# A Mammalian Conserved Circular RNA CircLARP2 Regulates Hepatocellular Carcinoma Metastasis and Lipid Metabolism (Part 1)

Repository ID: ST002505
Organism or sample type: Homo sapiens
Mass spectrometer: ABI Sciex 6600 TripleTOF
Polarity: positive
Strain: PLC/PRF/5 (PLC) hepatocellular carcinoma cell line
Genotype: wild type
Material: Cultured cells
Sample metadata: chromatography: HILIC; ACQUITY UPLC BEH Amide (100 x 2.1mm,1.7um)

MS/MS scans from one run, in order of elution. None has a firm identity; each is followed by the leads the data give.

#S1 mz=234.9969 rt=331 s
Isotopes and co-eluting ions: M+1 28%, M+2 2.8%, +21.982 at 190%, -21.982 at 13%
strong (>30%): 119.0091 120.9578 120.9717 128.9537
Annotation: Reads as inorganic or metal-containing ion.

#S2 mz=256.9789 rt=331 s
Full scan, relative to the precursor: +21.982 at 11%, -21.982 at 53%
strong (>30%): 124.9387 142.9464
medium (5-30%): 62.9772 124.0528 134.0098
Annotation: Reads as inorganic or metal-containing ion.

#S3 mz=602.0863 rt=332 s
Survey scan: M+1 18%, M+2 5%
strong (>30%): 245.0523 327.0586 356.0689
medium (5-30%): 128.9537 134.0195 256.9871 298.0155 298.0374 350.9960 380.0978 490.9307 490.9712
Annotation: Unknown.

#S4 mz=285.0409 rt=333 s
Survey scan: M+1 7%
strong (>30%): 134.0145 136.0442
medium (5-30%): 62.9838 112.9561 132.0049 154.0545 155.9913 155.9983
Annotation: Unassigned.

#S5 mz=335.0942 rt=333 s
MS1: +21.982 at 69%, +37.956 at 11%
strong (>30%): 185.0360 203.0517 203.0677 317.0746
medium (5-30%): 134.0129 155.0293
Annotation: Neutral losses: C5H8O4 to 203.0517, C6H12O6 to 155.0293.

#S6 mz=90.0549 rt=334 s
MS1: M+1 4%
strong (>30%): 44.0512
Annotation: Ion formula C3H8NO2+; adduct and structure open. This scan alone may not settle the call.

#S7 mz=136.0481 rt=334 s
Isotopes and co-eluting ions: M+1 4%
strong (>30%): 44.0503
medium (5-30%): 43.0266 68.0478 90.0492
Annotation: C4H7N3NaO+; most likely C4H7N3O as [M+Na]+. No structure assigned. This ion alone may not settle the call.
Assigned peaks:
44.0503: C2H6N+
68.0478: C2H7NNa+

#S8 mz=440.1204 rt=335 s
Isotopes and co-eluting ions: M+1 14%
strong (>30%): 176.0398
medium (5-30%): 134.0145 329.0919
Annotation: Tentative formulas, best first: C14H29NNaO9P2+ 0.32.

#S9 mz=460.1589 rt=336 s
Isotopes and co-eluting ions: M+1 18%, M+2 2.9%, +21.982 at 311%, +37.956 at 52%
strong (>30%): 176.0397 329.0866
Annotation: Unassigned.

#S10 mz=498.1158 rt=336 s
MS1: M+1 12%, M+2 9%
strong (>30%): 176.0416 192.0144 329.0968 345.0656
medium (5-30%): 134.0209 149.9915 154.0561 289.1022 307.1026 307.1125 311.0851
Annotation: Tentative formulas, best first: C20H24N3O10S+ 0.11.

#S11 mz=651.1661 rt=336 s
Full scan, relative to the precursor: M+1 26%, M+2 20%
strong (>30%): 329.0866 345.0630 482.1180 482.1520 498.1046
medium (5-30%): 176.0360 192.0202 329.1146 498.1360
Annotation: Tentative formulas, best first: C28H31N2O16+ 0.18.

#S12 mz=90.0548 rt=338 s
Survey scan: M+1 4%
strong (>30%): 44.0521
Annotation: Ion formula C3H8NO2+; adduct and structure open. Possibly formed in the source.

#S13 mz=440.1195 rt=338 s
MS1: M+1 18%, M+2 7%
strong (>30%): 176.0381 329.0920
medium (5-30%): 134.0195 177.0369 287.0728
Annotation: No confident match or formula.

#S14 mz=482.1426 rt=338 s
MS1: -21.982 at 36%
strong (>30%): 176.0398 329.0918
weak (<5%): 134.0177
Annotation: No annotation.

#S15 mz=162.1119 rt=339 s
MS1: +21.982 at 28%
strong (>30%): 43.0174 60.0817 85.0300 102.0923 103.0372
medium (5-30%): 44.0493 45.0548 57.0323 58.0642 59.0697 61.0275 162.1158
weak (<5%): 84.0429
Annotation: Ion formula C7H16NO3+; adduct and structure open. Class: Organonitrogen compounds.
Assigned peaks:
43.0174: C2H3O+
44.0493: C2H6N+
57.0323: C3H5O+
58.0642: C3H8N+
60.0817: C3H10N+
61.0275: C2H5O2+
84.0429: C4H6NO+
102.0923: C5H12NO+
